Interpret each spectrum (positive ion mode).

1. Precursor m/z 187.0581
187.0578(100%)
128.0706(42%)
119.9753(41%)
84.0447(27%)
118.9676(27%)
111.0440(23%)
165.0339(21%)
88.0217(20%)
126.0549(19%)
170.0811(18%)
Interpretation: Tentative composition C6H12NaO5+. This scan alone may not settle the call. Some main peaks are unassigned, so the spectrum may be mixed. RT = 0.8 min

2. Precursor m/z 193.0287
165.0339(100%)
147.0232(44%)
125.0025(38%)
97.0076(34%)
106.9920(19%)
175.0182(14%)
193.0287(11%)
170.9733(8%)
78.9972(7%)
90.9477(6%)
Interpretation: Neutral losses: H2O to 175.0182, CO to 165.0339, CH2O2 to 147.0232. Formula candidates: C5H9N2O4S+ 0.69. Top candidate: [M+H]+ of C5H8N2O4S. Assuming C5H9N2O4S+: peaks explained: 175.0182 C5H7N2O3S+, 165.0339 C4H9N2O3S+, 147.0232 C4H7N2O2S+. RT = 0.9 min

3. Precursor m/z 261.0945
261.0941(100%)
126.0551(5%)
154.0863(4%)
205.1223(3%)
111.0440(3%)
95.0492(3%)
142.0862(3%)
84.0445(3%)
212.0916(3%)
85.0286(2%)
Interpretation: Fragments with one fitting formula: 85.0286 C4H5O2+, 84.0445 C4H6NO+. Possible markers: 84.0445 (glutamate or glutamine fragment). RT = 0.9 min

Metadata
Source given for the study: environmental samples
Mass spectrometer: Q Exactive
Preparation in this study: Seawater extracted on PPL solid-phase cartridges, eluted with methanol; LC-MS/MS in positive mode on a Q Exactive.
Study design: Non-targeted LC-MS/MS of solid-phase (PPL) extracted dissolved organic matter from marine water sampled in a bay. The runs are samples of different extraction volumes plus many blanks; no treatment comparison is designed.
Method: positive mode
Material: seawater dissolved organic matter
Extract: PPL solid-phase extraction
Dataset: Marine DOM Hawaii K-Bay Survey
